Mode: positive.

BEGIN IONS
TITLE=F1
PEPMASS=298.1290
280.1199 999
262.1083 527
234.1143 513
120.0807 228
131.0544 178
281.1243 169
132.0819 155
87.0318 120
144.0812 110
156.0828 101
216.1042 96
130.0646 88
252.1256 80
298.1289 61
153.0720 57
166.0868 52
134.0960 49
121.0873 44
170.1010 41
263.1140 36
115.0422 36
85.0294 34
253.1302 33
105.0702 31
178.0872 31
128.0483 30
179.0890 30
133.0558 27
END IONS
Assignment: The ion is C14H20NO6+. This scan alone may not settle the call. Eluted at 1.8 min.

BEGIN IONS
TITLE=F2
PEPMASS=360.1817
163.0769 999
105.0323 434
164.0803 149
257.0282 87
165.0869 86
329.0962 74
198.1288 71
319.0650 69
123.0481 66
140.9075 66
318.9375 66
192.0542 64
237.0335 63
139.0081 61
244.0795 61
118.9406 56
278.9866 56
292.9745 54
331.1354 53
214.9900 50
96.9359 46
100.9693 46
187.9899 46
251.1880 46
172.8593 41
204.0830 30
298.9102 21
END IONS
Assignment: The ion is C20H26NO5+. This scan alone may not settle the call. Eluted at 1.9 min.

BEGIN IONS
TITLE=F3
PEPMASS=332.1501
149.0599 999 C9H9O2+ (*CCOC(=O)c1ccccc1)
105.0335 250 C7H5O+ benzoyl
150.0652 101
95.0432 25
180.1036 24
150.0140 23
193.0441 23
287.0494 23
91.0436 22
222.0737 21
221.1402 20
228.9796 19
267.1763 19
131.0048 18
186.9962 18
84.9587 17
99.9857 17
213.0458 17
292.9332 17
302.9137 17
106.0341 16
284.9038 16
163.0093 16
84.0457 15
293.0714 14
193.0829 14
150.9244 13
151.0995 13
END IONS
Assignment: C18H18O5, seen as [M+NH4]+; assigned to Diethylene glycol dibenzoate, O=C(OCCOCCOC(=O)c1ccccc1)c1ccccc1. This scan alone may not settle the call. Eluted at 2.0 min.
Ranked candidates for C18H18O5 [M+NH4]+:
- Diethylene glycol dibenzoate, O=C(OCCOCCOC(=O)c1ccccc1)c1ccccc1 0.91
- none of these 0.09

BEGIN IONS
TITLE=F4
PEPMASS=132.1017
86.0962 999 C5H12N+ (loss of CH2O2)
84.9606 417
132.1005 308 C6H14NO2+ (precursor)
87.0951 246
85.9906 140
113.9647 123
90.9061 96
97.0221 92
114.9683 86
END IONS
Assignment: Tentatively Leucine, CC(C)CC(N)C(=O)O or a related isomer (C6H13NO2, [M+H]+). Class: Carboxylic acids and derivatives. This scan alone may not settle the call. Eluted at 1.6 min.
Ranked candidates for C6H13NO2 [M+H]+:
- Leucine, CC(C)CC(N)C(=O)O 0.57
- Isoleucine, CCC(C)C(N)C(=O)O 0.05
- none of these 0.38

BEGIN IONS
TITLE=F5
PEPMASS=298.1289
280.1183 999 C14H18NO5+ (loss of H2O)
262.1090 927
234.1136 868 C13H16NO3+ (loss of CH2O2 + H2O)
132.0818 389 C9H10N+ (loss of C5H10O6)
120.0810 343 C8H10N+ (loss of C6H10O6)
130.0638 300
131.0564 282
281.1214 253
144.0822 245
166.0860 226 C9H12NO2+ (loss of C5H8O4)
87.0314 170
103.0535 159 C8H7+ (loss of C6H13NO6)
105.0693 154 C8H9+ (loss of C6H11NO6)
91.0554 140
174.0942 136
263.1126 136
198.0964 134 C6H16NO6+ (loss of C8H4)
235.1128 126
131.0740 119 C9H9N+•
129.0704 101 C10H9+ (loss of C4H11NO6)
143.0853 95 C11H11+ (loss of C3H9NO6)
107.0481 78
128.0613 78
216.1035 78
223.8672 73
156.0843 69
115.0567 68
117.0613 62
END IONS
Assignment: Best ion formula, uncertain: C14H20NO6+. This scan alone may not settle the call. Eluted at 1.8 min.

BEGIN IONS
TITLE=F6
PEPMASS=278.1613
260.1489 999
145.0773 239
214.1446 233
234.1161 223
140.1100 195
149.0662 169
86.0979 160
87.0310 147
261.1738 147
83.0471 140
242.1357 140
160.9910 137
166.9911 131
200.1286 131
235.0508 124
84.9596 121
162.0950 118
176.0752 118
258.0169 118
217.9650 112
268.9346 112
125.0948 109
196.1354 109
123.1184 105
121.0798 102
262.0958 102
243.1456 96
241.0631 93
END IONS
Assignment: Best ion formula, uncertain: C12H24NO6+. This scan alone may not settle the call. Much of the strong signal is not assigned to this ion. Eluted at 1.9 min.

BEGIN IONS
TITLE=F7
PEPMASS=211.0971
149.0595 999 C9H9O2+ (loss of C2H6O2)
105.0342 744 C7H5O+ (loss of C4H10O3)
84.9601 113
77.0395 110 C6H5+ (loss of C5H10O4)
175.0090 85
100.0378 65
171.0375 64
167.1129 56
125.9853 54
129.0005 54
175.1512 54
95.0483 53 C6H7O+ (loss of C5H8O3)
150.0663 53
137.0953 51 C9H13O+ (loss of C2H2O3)
168.9822 49
79.8732 46
194.0772 43
135.0484 41
138.1296 40
209.0726 40
164.0317 38
170.9529 38
END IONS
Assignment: Ion C11H15O4+, likely [M+H]+ of C11H14O4; structure open. Eluted at 1.8 min.
Ranked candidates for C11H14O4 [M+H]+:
- 2-(2-Hydroxyethoxy)ethyl benzoate, O=C(OCCOCCO)c1ccccc1 0.34
- 2-(methoxymethoxy)ethyl benzoate, COCOCCOC(=O)c1ccccc1 0.04
- none of these 0.62

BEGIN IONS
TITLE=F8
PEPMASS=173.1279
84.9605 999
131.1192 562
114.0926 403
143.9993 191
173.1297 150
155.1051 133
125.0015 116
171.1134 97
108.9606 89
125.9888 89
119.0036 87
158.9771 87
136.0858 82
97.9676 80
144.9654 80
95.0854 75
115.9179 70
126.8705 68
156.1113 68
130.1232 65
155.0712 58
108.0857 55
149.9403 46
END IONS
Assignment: Best ion formula, uncertain: C8H17N2O2+. This scan alone may not settle the call. Much of the strong signal is not assigned to this ion. Eluted at 1.6 min.

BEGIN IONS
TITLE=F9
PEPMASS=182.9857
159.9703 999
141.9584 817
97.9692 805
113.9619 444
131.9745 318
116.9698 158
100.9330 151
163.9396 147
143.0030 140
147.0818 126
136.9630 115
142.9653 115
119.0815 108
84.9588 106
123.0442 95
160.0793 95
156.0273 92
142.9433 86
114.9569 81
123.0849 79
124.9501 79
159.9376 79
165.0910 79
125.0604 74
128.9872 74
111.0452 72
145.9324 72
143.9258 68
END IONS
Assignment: Likely inorganic or metal-containing ion. Eluted at 1.6 min.

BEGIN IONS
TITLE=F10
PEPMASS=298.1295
280.1190 999 C14H18NO5+ (loss of H2O)
234.1150 336
262.1084 246 C14H16NO4+ (loss of 2 H2O)
281.1219 234
120.0812 147 C8H10N+ (loss of C6H10O6)
130.0664 137
216.1021 117 C13H14NO2+ (loss of CH6O4)
168.0884 90
144.0831 84
150.0613 78
166.0861 76 C9H12NO2+ (loss of C5H8O4)
174.0914 74 C11H12NO+ (loss of C3H8O5)
192.1149 71
113.0408 68
252.1248 67
261.1477 60
279.0292 59
191.0039 58
226.9946 58
91.0552 57 C7H7+
107.0426 52
280.1784 52
235.1130 51
161.9972 49
258.0664 49
84.9587 47
239.1767 47
278.1787 47
END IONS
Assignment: Best ion formula, uncertain: C14H20NO6+. Eluted at 2.0 min.

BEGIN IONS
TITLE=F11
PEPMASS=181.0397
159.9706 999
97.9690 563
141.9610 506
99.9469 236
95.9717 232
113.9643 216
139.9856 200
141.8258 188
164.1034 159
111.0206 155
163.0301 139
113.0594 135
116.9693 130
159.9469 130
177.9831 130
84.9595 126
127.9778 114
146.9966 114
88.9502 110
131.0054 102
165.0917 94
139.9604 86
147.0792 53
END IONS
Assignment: Likely inorganic or metal-containing ion. Eluted at 1.9 min.

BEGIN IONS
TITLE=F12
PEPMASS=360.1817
163.0764 999 C10H11O2+ (loss of C10H15NO3)
105.0333 359 C7H5O+
164.0790 153
323.1586 100
210.1860 82
289.0163 73
228.0630 67
163.0353 60
282.1837 58
162.8098 53
346.1543 53
337.0865 49
276.0762 44
143.1178 36
316.7708 36
164.1069 35
326.9643 31
347.2355 31
END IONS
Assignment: The ion is C20H26NO5+. This scan alone may not settle the call. Eluted at 1.7 min.

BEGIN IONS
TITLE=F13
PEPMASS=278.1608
260.1502 999 C12H22NO5+ (loss of H2O)
214.1447 650 C11H20NO3+ (loss of CH2O2 + H2O)
261.1538 292
242.1400 282
243.1450 255
140.1063 207 C8H14NO+ (loss of C4H10O5)
149.0228 170 C8H5O3+ (loss of C4H19NO3)
145.0766 165
158.9727 156
234.1074 140
242.1183 135
262.1058 135
121.0908 122
85.0257 117
232.1511 117
266.0937 103
188.1282 101 C9H18NO3+ (loss of C3H6O3)
223.0257 99
85.0631 90
103.0541 90 C8H7+ (loss of C4H17NO6)
150.0643 87
114.9721 85
164.9994 83
86.0945 78
197.1352 78
105.0689 76
114.0662 76
131.0659 76
END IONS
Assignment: Ion C12H24NO6+, likely [M+H]+ of C12H23NO6; structure open. This scan alone may not settle the call. Eluted at 1.7 min.

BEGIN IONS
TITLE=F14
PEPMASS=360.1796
163.0758 999 C10H11O2+ (loss of C10H15NO3)
105.0331 469 C7H5O+
77.0389 148 C6H5+
164.0848 142
173.9867 125
106.0376 121
344.2486 121
114.1361 85
331.2068 81
322.1022 71
122.0972 69 C8H12N+
159.0044 69
285.1798 69
301.0687 67
110.0695 65
341.1846 65
135.0926 56
236.8832 54
335.1857 54
214.9799 52
273.0676 50
349.1926 50
349.9084 42
121.0595 35
262.1153 33
END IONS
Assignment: Best ion formula, uncertain: C20H26NO5+. This scan alone may not settle the call. Eluted at 1.6 min.

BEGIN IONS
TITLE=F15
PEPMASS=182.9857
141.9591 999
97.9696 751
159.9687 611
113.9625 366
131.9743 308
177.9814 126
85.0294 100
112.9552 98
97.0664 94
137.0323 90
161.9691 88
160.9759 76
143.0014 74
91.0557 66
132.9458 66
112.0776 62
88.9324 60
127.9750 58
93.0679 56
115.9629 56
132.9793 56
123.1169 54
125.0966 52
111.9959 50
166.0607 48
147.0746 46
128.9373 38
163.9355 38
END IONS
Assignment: Likely inorganic or metal-containing ion. Eluted at 1.7 min.

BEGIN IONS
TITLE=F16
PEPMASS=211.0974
149.0599 999 C9H9O2+ (*CCOC(=O)c1ccccc1)
105.0337 261 C7H5O+ benzoyl
77.0376 117
150.0655 111
143.9977 71
128.0212 54
106.0368 46
194.0677 46
195.0614 45
85.0823 44
167.1100 39
193.1574 36
105.9612 35
167.9662 34
128.9198 32
126.8756 31
85.0277 30
122.0564 27
111.0500 18
END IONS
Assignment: [M+H]+ of C11H14O4, probably 2-(2-Hydroxyethoxy)ethyl benzoate, O=C(OCCOCCO)c1ccccc1. Class: Benzene and substituted derivatives. This scan alone may not settle the call. Eluted at 1.8 min.
Ranked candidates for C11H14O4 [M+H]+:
- 2-(2-Hydroxyethoxy)ethyl benzoate, O=C(OCCOCCO)c1ccccc1 0.76
- none of these 0.24

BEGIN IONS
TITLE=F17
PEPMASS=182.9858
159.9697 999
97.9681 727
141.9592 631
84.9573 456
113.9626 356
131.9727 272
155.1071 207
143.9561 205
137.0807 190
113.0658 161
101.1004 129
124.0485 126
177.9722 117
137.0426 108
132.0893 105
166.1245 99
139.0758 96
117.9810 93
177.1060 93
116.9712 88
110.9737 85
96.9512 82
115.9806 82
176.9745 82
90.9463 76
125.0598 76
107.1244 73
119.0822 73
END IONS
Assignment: Likely inorganic or metal-containing ion. Eluted at 1.7 min.

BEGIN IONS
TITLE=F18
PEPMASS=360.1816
105.0328 999 C7H5O+
163.0763 908 C10H11O2+ (loss of C10H15NO3)
164.0755 268
273.1091 153
197.0145 150
251.1398 150
200.9227 134
119.0867 124
229.0871 124 C14H13O3+ (loss of C6H13NO2)
159.1203 118
140.0656 111
167.0696 111 C9H11O3+ (loss of C11H15NO2)
304.9977 111
95.0501 104 C6H7O+
208.9636 104
85.0656 98 C5H9O+
195.0243 95
317.1727 91
216.0892 78
319.0456 62
261.0538 59
128.0756 42
END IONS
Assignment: Best ion formula, uncertain: C20H26NO5+. Eluted at 1.6 min.

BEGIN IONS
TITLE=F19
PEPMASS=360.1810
163.0763 999 C10H11O2+ (loss of C10H15NO3)
105.0321 416
164.0842 188 C10H12O2+•
160.9932 160
85.1007 122 C6H13+
281.0301 107
295.1221 98
165.0027 94
97.0642 75 C6H9O+
262.9808 73
106.0667 70
215.9018 68
261.1064 64
344.1752 64
235.1042 55
120.9942 49
216.9364 49
228.9651 47
112.0850 45
149.0642 36
262.1203 34
222.9431 32
END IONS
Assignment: The ion is C20H26NO5+. This scan alone may not settle the call. Eluted at 1.7 min.

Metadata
Species: Homo sapiens
Instrument: maXis
Clinical group: vaginal birth
Extract: 90% EtOH
Material: stool
Treatment: antibiotic use within <6 months
Dataset: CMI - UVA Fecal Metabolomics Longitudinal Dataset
Tags: CMI, GNPS, Fecal, Metabolomics
